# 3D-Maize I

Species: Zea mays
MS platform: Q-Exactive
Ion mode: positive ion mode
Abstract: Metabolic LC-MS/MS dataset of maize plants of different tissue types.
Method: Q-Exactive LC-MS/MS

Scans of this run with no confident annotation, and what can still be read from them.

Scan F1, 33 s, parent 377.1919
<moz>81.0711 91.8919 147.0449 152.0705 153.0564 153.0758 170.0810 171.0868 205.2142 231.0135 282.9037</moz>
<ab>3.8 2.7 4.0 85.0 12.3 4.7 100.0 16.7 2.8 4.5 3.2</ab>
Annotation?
Tentative composition C16H29N2O8+. Another ion of the same compound would help confirm this. (p = 0.64)

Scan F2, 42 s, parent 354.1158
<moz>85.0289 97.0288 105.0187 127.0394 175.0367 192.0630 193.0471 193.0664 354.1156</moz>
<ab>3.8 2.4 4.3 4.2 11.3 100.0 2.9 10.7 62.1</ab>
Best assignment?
Mass differences fit C6H10O5 to 192.0630. Tentative composition C14H21NNaO8+. Another ion of the same compound would help confirm this. (p = 0.88)

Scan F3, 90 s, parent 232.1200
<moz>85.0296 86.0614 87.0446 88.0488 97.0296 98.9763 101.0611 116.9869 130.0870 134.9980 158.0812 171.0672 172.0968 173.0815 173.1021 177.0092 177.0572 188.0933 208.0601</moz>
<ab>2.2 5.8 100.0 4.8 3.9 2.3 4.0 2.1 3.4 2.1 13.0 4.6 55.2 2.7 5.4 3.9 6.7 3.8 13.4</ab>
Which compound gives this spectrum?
Fragments with one fitting formula: 158.0812 C7H12NO3+, 87.0446 C4H7O2+. No formula scored well. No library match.

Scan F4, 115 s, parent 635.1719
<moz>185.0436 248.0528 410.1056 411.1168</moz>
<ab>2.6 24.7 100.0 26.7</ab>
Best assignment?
Formula candidates: C28H31N2O15+, score 0.32. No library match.

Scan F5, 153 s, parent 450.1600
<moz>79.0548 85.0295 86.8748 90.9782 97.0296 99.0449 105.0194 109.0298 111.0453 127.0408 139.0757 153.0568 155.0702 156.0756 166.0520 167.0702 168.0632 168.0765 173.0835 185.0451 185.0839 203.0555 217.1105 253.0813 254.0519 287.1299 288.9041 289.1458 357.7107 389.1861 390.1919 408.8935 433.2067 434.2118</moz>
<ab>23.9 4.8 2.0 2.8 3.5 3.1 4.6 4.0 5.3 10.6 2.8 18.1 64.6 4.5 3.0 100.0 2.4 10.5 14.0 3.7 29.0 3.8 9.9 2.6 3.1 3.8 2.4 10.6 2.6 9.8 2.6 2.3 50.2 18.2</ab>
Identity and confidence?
Tentative composition C18H28NO12+. (p = 0.51)

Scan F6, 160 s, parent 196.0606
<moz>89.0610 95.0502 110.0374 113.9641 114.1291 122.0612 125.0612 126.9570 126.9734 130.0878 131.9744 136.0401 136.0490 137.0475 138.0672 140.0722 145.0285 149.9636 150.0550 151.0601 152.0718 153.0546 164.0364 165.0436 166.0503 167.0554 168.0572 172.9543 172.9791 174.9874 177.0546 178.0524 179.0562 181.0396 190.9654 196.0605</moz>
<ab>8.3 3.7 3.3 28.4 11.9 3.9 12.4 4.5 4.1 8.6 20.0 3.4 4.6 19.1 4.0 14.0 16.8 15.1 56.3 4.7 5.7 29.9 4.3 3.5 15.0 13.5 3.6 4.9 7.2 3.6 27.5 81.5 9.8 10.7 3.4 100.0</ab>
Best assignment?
Mass differences fit CH2O to 166.0503, HNCO to 153.0546, CH2O2 to 150.0550. C9H10NO4+; most likely C9H9NO4 as [M+H]+. No structure assigned.

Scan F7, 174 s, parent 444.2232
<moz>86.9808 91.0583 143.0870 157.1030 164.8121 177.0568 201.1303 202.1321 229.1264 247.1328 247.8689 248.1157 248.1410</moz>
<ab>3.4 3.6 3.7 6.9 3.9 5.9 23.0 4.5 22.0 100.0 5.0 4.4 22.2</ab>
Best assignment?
C21H34NO9+; most likely C21H30O9 as [M+NH4]+. No structure assigned. (p = 0.87)

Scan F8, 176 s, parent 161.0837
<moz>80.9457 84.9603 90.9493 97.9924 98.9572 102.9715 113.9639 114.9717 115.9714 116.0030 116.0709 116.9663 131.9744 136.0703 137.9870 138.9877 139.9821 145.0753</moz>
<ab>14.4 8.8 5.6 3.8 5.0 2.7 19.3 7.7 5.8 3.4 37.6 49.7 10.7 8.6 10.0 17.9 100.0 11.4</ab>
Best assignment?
Likely inorganic or metal-containing ion. (p = 0.80)

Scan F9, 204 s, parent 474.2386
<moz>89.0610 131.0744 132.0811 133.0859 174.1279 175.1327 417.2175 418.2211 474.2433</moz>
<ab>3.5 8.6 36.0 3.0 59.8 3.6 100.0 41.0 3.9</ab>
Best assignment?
Fragments with one fitting formula: 174.1279 C12H16N+, 132.0811 C9H10N+. No formula scored well. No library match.

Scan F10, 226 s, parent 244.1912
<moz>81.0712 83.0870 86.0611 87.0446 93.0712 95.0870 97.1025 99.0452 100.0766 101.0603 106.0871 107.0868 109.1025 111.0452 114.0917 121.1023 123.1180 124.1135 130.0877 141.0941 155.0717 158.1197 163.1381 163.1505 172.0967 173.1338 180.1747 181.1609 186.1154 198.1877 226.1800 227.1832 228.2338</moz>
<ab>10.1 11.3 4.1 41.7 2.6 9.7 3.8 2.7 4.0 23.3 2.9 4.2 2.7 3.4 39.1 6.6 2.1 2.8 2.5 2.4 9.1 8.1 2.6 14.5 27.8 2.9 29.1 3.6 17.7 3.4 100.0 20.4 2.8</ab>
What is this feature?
Mass differences fit CH2O2 + H2O to 180.1747. Tentatively N-Undecanoylglycine, CCCCCCCCCCC(=O)NCC(=O)O or a related isomer (C13H25NO3, [M+H]+). Likely class: Carboxylic acids and derivatives. (p = 0.58).
Chance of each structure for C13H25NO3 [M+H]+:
  N-Undecanoylglycine, CCCCCCCCCCC(=O)NCC(=O)O, p=43%
  something else, p=57%

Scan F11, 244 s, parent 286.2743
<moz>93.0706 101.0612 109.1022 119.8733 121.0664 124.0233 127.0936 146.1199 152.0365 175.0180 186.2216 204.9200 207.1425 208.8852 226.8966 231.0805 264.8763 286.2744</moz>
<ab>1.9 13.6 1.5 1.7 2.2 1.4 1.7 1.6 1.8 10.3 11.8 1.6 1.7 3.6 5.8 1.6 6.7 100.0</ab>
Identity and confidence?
Tentative composition C17H36NO2+.

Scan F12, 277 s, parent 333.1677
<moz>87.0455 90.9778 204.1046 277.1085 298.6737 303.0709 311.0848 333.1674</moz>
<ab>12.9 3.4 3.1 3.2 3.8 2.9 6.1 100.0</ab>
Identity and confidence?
Tentative composition C17H26NaO5+. Another ion of the same compound would help confirm this.

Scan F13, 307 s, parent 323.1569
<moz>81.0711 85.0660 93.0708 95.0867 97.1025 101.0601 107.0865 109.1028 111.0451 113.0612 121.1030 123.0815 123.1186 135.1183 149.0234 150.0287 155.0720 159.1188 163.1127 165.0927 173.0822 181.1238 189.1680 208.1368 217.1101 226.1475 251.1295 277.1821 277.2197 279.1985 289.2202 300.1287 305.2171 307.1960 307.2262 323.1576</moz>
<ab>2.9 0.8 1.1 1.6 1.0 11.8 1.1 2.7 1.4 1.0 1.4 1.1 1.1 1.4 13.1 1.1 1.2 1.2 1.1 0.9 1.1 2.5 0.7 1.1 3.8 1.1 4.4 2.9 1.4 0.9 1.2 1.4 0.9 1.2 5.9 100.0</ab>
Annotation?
Fragments with one fitting formula: 163.1127 C11H15O+, 101.0601 C5H9O2+. No formula scored well. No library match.

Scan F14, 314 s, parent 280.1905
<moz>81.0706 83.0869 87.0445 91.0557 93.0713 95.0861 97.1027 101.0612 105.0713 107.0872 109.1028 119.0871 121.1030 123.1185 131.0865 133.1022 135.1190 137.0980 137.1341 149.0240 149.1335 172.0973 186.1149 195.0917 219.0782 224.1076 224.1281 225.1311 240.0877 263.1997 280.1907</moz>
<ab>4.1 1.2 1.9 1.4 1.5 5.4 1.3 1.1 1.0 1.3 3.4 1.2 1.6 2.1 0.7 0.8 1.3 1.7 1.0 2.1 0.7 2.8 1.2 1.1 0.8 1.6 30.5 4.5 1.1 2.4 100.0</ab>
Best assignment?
Mass differences fit C4H8 to 224.1281. Tentative composition C16H26NO3+. Another ion of the same compound would help confirm this. (p = 0.70)

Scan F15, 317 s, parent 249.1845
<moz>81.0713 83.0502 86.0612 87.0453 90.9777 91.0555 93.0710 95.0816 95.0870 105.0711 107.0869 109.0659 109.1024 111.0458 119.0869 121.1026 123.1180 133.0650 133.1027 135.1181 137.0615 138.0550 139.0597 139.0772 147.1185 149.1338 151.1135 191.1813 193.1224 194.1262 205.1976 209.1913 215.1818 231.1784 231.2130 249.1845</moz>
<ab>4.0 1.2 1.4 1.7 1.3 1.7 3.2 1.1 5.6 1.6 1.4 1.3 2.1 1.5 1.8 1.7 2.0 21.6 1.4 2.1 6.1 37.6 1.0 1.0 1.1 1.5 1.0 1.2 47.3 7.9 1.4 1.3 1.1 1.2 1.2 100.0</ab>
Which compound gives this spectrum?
Mass differences fit C4H8 to 193.1224. C16H25O2+; most likely C16H24O2 as [M+H]+. No structure assigned. (p = 0.72)

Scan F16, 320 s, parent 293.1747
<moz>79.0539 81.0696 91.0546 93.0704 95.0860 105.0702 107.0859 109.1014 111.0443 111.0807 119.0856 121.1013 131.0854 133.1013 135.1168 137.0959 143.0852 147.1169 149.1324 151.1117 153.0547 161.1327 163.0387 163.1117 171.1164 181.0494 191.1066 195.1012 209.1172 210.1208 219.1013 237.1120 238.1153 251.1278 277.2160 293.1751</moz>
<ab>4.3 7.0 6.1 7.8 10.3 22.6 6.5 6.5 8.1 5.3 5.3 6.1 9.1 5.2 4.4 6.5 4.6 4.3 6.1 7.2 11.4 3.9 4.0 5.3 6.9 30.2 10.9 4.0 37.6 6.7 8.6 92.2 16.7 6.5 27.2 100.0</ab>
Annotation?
Mass differences fit C4H8 to 237.1120. C17H25O4+; most likely C17H24O4 as [M+H]+. No structure assigned. A better scan would help confirm this. (p = 0.73)
